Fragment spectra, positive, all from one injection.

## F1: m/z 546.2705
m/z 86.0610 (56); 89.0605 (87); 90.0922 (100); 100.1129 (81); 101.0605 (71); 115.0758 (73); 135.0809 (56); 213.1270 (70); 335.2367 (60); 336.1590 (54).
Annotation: Tentative composition C29H40NO9+. This ion alone may not settle the call. Elutes at 821 s.
Assigned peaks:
- 336.1590: C18H24O6+•
- 335.2367: C24H31O+
- 135.0809: C9H11O+
- 115.0758: C6H11O2+
- 101.0605: C5H9O2+
- 100.1129: C6H14N+
- 90.0922: C4H12NO+
- 89.0605: C4H9O2+
- 86.0610: C4H8NO+

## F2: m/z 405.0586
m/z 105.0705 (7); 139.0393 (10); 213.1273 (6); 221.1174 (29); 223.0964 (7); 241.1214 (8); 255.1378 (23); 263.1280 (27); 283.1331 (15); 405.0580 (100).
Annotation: Low-mass fragments fit 139.0393 C7H7O3+, 105.0705 C8H9+. Elutes at 803 s.

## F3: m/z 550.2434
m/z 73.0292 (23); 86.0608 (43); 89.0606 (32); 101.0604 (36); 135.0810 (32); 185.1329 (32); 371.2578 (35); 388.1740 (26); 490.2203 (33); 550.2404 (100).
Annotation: Low-mass fragments fit 135.0810 C9H11O+, 101.0604 C5H9O2+, 89.0606 C4H9O2+, 86.0608 C4H8NO+, 73.0292 C3H5O2+. Often a marker: 89.0606 (polyethylene glycol unit); isomers are possible. Elutes at 811 s.

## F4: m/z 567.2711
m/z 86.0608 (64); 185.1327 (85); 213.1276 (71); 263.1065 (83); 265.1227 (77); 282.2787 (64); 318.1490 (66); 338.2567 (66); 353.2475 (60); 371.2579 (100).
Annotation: Low-mass fragments fit 86.0608 C4H8NO+. Elutes at 807 s.

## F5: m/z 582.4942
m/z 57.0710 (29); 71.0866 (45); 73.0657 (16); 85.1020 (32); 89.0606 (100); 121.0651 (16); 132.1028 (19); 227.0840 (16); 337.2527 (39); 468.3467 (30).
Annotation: [M+NH4]+ of C31H64O8; a weak lead is CCCCCCCCCCCCCCCCCOCCOCCOCCOCCOCCOCCOCCO or something close to it. Elutes at 816 s.
Possible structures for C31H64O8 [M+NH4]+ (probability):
- CCCCCCCCCCCCCCCCCOCCOCCOCCOCCOCCOCCOCCO, p=0.10
- CCCCCCCCCCCCCCCOCC(C)OCC(C)OCCOCCOCCOCCOCCO, p=0.05
- not listed, p=0.85
Assigned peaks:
- 121.0651: C8H9O+
- 85.1020: C6H13+
- 73.0657: C4H9O+
- 71.0866: C5H11+
- 57.0710: C4H9+

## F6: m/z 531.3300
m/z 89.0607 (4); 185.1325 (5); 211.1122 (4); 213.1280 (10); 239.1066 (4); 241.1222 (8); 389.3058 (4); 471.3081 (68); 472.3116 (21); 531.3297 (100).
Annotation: Likely formula C29H48O7 ([M+Na]+, ion C29H48NaO7+). Elutes at 803 s.
Assigned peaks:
- 531.3297: C29H48NaO7+ (precursor)
- 471.3081: C27H44NaO5+
- 241.1222: C16H17O2+
- 239.1066: C16H15O2+
- 213.1280: C15H17O+
- 211.1122: C15H15O+
- 185.1325: C14H17+

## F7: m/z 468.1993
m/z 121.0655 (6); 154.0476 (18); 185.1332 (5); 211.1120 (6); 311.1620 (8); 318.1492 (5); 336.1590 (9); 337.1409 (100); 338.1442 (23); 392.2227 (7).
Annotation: Likely formula C24H31NO7 ([M+Na]+, ion C24H31NNaO7+). Elutes at 801 s.
Assigned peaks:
- 337.1409: C19H22NaO4+
- 336.1590: C19H23NNaO3+
- 318.1492: C21H20NO2+
- 311.1620: C18H24NaO3+
- 211.1120: C15H15O+
- 185.1332: C14H17+
- 154.0476: C5H9NNaO3+
- 121.0655: C8H9O+

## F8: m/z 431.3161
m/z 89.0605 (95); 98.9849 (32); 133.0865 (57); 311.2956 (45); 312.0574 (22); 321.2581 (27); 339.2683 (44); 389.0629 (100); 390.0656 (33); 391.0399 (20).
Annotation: Tentative composition C27H43O4+. Elutes at 804 s.
Assigned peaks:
- 339.2683: C24H35O+
- 321.2581: C24H33+
- 311.2956: C20H39O2+

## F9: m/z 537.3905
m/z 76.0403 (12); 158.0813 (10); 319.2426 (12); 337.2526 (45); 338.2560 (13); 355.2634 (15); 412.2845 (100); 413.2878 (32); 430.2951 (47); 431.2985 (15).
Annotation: Low-mass fragments fit 76.0403 C2H6NO2+. Elutes at 816 s.

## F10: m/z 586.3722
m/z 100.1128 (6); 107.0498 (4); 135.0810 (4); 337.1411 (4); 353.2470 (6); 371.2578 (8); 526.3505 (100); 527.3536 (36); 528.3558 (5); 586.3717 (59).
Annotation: Tentative composition C32H53NNaO7+. Elutes at 809 s.
Assigned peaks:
- 586.3717: C32H53NNaO7+ (precursor)
- 526.3505: C30H49NNaO5+
- 353.2470: C22H34NaO2+
- 135.0810: C9H11O+
- 107.0498: C7H7O+
- 100.1128: C6H14N+

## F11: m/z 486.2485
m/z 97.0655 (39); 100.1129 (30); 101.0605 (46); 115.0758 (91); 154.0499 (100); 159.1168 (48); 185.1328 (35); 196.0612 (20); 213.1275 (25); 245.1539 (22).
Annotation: Likely formula C27H35NO7 ([M+H]+, ion C27H36NO7+). Elutes at 801 s.
Assigned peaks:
- 245.1539: C16H21O2+
- 213.1275: C15H17O+
- 196.0612: C9H10NO4+
- 185.1328: C14H17+
- 159.1168: C12H15+
- 154.0499: C7H8NO3+
- 115.0758: C6H11O2+
- 101.0605: C5H9O2+
- 100.1129: C6H14N+
- 97.0655: C6H9O+

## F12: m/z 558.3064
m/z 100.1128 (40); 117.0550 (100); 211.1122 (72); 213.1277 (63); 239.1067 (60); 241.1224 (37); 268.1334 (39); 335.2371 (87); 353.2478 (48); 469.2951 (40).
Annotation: Ranked ion formulas (unconfirmed): C31H44NO8+ (score 0.79, explains 92%). Under C31H44NO8+: fragments: 469.2951 C29H41O5+, 353.2478 C24H33O2+, 335.2371 C24H31O+, 268.1334 C17H18NO2+, 241.1224 C16H17O2+, 239.1067 C16H15O2+, 213.1277 C15H17O+, 211.1122 C15H15O+, 117.0550 C5H9O3+. Elutes at 821 s.

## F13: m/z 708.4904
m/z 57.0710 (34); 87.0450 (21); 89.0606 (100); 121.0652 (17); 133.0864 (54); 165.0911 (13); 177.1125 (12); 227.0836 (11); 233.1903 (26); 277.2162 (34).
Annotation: Likely Octoxynol-11, CC(C)(C)CC(C)(C)c1ccc(OCCOCCOCCOCCOCCOCCOCCOCCOCCOCCOCCO)cc1 (C36H66O12, [M+NH4]+). Class: Benzene and substituted derivatives. Elutes at 807 s.
Possible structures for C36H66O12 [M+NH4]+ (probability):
- Octoxynol-11, CC(C)(C)CC(C)(C)c1ccc(OCCOCCOCCOCCOCCOCCOCCOCCOCCOCCOCCO)cc1, p=0.75
- CCCCCCCCc1ccc(OCCOCCOCCOCCOCCOCCOCCOCCOCCOCCOCCO)cc1, p=0.03
- not listed, p=0.22
Assigned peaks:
- 277.2162: C18H29O2+
- 233.1903: C16H25O+
- 177.1125: C8H17O4+
- 165.0911: C10H13O2+
- 133.0864: C6H13O3+
- 121.0652: C8H9O+
- 89.0606: C4H9O2+
- 87.0450: C4H7O2+
- 57.0710: C4H9+

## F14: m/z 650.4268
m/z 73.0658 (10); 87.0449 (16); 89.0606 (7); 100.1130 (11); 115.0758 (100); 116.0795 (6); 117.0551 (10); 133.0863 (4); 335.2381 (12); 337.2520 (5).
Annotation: Ranked ion formulas (unconfirmed): C36H60NO9+ (score 0.70, explains 88%). Under C36H60NO9+: assigned ions: 335.2381 C24H31O+, 117.0551 C5H9O3+, 115.0758 C6H11O2+, 87.0449 C4H7O2+, 73.0658 C4H9O+. Elutes at 820 s.

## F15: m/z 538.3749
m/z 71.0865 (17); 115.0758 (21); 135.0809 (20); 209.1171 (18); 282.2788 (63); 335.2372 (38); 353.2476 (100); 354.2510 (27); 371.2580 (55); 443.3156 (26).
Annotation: Likely formula C30H48O7 ([M+NH4]+, ion C30H52NO7+). Elutes at 805 s.

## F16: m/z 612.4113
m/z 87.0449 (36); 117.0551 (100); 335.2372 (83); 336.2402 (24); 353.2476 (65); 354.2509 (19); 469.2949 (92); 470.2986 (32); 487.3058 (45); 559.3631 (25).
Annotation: Tentative composition C33H58NO9+. Elutes at 820 s.

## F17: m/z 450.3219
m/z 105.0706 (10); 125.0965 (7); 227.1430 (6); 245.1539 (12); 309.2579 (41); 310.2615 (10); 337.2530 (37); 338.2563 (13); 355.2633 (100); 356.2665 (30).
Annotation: Tentatively CC(=O)OC1CCC2(C)C(CCC3C2CC(=O)C2(C)C(C(C)CCC(=O)O)CCC32)C1 (C26H40O5, [M+NH4]+). Class: Steroids and steroid derivatives. Elutes at 816 s.
Possible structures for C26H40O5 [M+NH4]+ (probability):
- CC(=O)OC1CCC2(C)C(CCC3C2CC(=O)C2(C)C(C(C)CCC(=O)O)CCC32)C1, p=0.54
- CC(=O)OC1CCC2(C)C(CC(=O)C3C2CCC2(C)C(C(C)CCC(=O)O)CCC32)C1, p=0.03
- not listed, p=0.43
Assigned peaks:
- 355.2633: C24H35O2+
- 337.2530: C24H33O+
- 309.2579: C23H33+
- 245.1539: C16H21O2+
- 227.1430: C16H19O+
- 125.0965: C8H13O+
- 105.0706: C8H9+

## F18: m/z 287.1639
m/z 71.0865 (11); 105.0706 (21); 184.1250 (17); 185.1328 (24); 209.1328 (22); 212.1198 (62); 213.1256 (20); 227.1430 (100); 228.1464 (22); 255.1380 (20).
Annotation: Likely formula C18H22O3 ([M+H]+, ion C18H23O3+). Elutes at 801 s.
Assigned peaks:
- 255.1380: C17H19O2+
- 227.1430: C16H19O+
- 212.1198: C15H16O+•
- 209.1328: C16H17+
- 185.1328: C14H17+
- 184.1250: C14H16+•
- 105.0706: C8H9+
- 71.0865: C5H11+

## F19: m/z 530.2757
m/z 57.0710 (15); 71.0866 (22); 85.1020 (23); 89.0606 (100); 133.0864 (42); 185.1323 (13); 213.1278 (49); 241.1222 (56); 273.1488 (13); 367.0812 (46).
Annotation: Low-mass fragments fit 133.0864 C6H13O3+, 89.0606 C4H9O2+, 85.1020 C6H13+. Often a marker: 133.0864 (polyethylene glycol unit), 89.0606 (polyethylene glycol unit); isomers are possible. Elutes at 816 s.

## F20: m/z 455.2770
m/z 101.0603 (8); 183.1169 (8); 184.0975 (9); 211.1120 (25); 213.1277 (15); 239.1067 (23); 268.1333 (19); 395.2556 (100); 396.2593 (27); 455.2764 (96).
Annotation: Likely formula C26H40O5 ([M+Na]+, ion C26H40NaO5+). Elutes at 818 s.
Assigned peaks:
- 455.2764: C26H40NaO5+ (precursor)
- 395.2556: C24H36NaO3+
- 239.1067: C16H15O2+
- 213.1277: C15H17O+
- 211.1120: C15H15O+
- 183.1169: C14H15+
- 101.0603: C5H9O2+

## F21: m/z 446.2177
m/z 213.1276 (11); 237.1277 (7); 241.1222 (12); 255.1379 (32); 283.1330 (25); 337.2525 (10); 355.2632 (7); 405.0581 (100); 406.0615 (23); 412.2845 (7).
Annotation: Tentative composition C24H32NO7+. Some main peaks are unassigned, so the spectrum may be mixed. Elutes at 820 s.

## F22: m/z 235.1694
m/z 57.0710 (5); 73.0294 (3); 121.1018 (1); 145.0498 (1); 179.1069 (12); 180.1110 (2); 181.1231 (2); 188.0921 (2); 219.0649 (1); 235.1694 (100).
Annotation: Likely formula C15H22O2 ([M+H]+, ion C15H23O2+). Elutes at 820 s.
Possible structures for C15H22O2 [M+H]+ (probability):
- 3,5-Ditert-butyl-4-hydroxybenzaldehyde, CC(C)(C)c1cc(C=O)cc(C(C)(C)C)c1O, p=0.16
- heptyl 2-methylbenzoate, CCCCCCCOC(=O)c1ccccc1C, p=0.04
- not listed, p=0.80
Assigned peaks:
- 235.1694: C15H23O2+ (precursor)
- 181.1231: C11H17O2+
- 179.1069: C11H15O2+
- 121.1018: C9H13+
- 73.0294: C3H5O2+
- 57.0710: C4H9+

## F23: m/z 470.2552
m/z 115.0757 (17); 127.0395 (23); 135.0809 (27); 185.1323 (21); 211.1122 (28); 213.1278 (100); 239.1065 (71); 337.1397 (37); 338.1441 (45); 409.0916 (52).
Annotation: Low-mass fragments fit 135.0809 C9H11O+, 127.0395 C6H7O3+, 115.0757 C6H11O2+. Elutes at 815 s.

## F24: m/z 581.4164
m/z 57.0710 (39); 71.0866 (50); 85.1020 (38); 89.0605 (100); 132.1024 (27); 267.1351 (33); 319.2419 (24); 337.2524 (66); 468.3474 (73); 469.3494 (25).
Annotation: Likely formula C32H53NO7 ([M+NH4]+, ion C32H57N2O7+). Class: Steroids and steroid derivatives. Elutes at 815 s.
Assigned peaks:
- 468.3474: C30H46NO3+
- 319.2419: C24H31+
- 267.1351: C13H19N2O4+
- 132.1024: C6H14NO2+
- 85.1020: C6H13+
- 71.0866: C5H11+
- 57.0710: C4H9+

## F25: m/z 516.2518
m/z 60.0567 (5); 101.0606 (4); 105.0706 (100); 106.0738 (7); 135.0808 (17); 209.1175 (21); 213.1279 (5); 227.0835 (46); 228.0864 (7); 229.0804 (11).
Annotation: Tentative composition C29H39ClNO5+. Elutes at 819 s.
Assigned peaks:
- 227.0835: C12H16ClO2+
- 213.1279: C15H17O+
- 209.1175: C12H17O3+
- 135.0808: C9H11O+
- 105.0706: C8H9+
- 101.0606: C5H9O2+

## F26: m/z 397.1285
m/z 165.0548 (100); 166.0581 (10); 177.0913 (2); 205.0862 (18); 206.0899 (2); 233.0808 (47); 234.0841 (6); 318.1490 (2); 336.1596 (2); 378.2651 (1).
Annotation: Likely formula C22H20O7 ([M+H]+, ion C22H21O7+). Elutes at 822 s.
Possible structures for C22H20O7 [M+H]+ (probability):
- CC=CC1=CC2=CC(=O)C(C)(OC(=O)c3c(C)cc(O)cc3OC)C(=O)C2=CO1, p=0.10
- not listed, p=0.90
Assigned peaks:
- 233.0808: C13H13O4+
- 205.0862: C12H13O3+
- 165.0548: C9H9O3+

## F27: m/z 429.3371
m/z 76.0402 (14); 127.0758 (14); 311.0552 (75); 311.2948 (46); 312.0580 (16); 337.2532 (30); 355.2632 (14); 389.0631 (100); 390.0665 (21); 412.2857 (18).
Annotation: Tentative composition C28H45O3+. This scan alone may not settle the call. Some main peaks are unassigned, so the spectrum may be mixed. Elutes at 810 s.

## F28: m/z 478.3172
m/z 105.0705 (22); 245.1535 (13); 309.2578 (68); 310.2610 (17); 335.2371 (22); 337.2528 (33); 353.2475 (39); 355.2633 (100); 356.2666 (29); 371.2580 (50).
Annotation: Tentative composition C27H44NO6+. Elutes at 803 s.
Assigned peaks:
- 371.2580: C24H35O3+
- 355.2633: C24H35O2+
- 353.2475: C24H33O2+
- 337.2528: C24H33O+
- 335.2371: C24H31O+
- 309.2578: C23H33+
- 245.1535: C16H21O2+
- 105.0705: C8H9+

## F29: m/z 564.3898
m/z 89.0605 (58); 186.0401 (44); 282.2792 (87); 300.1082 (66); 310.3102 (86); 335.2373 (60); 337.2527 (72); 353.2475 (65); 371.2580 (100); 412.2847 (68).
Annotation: Tentative composition C32H54NO7+. Elutes at 815 s.
Possible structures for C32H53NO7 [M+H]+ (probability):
- CCC(C)C(=O)OC1CCC2(C)C(C1)CC(O)C1C2CC(O)C2(C)C(C(C)CCC(=O)NCCC(=O)O)CCC12, p=0.14
- CCC(C)(C)C(=O)OC1CCC2(C)C(C1)CC(O)C1C2CC(O)C2(C)C(C(C)CCC(=O)NCC(=O)O)CCC12, p=0.06
- not listed, p=0.80
Assigned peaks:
- 412.2847: C23H40O6+•
- 371.2580: C24H35O3+
- 310.3102: C20H40NO+
- 300.1082: C13H18NO7+
- 282.2792: C18H36NO+
- 186.0401: C7H8NO5+

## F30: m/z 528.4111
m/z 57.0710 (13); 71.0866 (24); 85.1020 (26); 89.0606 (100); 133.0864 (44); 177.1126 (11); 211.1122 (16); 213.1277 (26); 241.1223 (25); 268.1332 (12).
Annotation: [M+NH4]+ of C26H54O9; a weak lead is CCCCCCCCCCOCCOCCOCCOCCOCCOCCOCCOCCO or something close to it. Elutes at 816 s.
Possible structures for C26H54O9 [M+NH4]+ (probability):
- CCCCCCCCCCOCCOCCOCCOCCOCCOCCOCCOCCO, p=0.68
- not listed, p=0.32
Assigned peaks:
- 213.1277: C15H17O+
- 211.1122: C15H15O+
- 177.1126: C8H17O4+
- 133.0864: C6H13O3+
- 89.0606: C4H9O2+
- 85.1020: C6H13+
- 71.0866: C5H11+
- 57.0710: C4H9+

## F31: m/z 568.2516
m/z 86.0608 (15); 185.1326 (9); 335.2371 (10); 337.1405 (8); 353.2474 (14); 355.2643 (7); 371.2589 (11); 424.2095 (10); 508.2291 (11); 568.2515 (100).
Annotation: Tentative composition C29H39NNaO9+. This ion alone may not settle the call. Elutes at 802 s.
Assigned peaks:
- 568.2515: C29H39NNaO9+ (precursor)
- 424.2095: C23H31NNaO5+
- 371.2589: C24H35O3+
- 355.2643: C24H35O2+
- 185.1326: C14H17+
- 86.0608: C4H8NO+

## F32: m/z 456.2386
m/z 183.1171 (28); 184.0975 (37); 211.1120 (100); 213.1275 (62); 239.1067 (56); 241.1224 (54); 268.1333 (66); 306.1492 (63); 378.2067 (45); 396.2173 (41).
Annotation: Tentative composition C26H34NO6+. Elutes at 807 s.
Possible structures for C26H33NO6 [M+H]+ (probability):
- Erythroskyrin, CC1CC2OC(C=CC=CC=CC=CC=CC(O)=C3C(=O)C(C(C)C)N(C)C3=O)C(O)C2O1, p=0.18
- CCC12C=C(C)C3C(C)C(C4CCC(O)C(C)O4)C4=CC(=O)C=C(O1)C43NC(=O)C(C)=C2O, p=0.04
- not listed, p=0.78
Assigned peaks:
- 396.2173: C24H30NO4+
- 378.2067: C24H28NO3+
- 306.1492: C20H20NO2+
- 268.1333: C17H18NO2+
- 241.1224: C16H17O2+
- 239.1067: C16H15O2+
- 213.1275: C15H17O+
- 211.1120: C15H15O+
- 184.0975: C9H14NO3+
- 183.1171: C14H15+

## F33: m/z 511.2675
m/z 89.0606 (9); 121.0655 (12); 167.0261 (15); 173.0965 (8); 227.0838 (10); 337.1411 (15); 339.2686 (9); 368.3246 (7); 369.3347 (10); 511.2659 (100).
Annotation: Likely formula C28H40O7 ([M+Na]+, ion C28H40NaO7+). This ion alone may not settle the call. Elutes at 804 s.
Assigned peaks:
- 511.2659: C28H40NaO7+ (precursor)
- 337.1411: C19H22NaO4+
- 173.0965: C12H13O+
- 121.0655: C8H9O+

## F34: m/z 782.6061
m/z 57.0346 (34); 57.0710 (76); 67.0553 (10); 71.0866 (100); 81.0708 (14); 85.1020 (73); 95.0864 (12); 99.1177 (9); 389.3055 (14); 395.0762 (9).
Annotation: Tentative composition C45H85NO7P+. Elutes at 817 s.
Assigned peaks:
- 389.3055: C25H41O3+
- 99.1177: C7H15+
- 95.0864: C7H11+
- 85.1020: C6H13+
- 81.0708: C6H9+
- 71.0866: C5H11+
- 67.0553: C5H7+
- 57.0710: C4H9+
- 57.0346: C3H5O+

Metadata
Species: Fusarium fujikuroi
Mass spectrometer: Q Exactive
Sample metadata: treatment: conditioned medium of R. solanacearum ΔrmyA mutant (no ralsolamycin); material: culture extract; medium: low-nitrogen ICI medium (6 mM NH4NO3)
Title: Fusarium
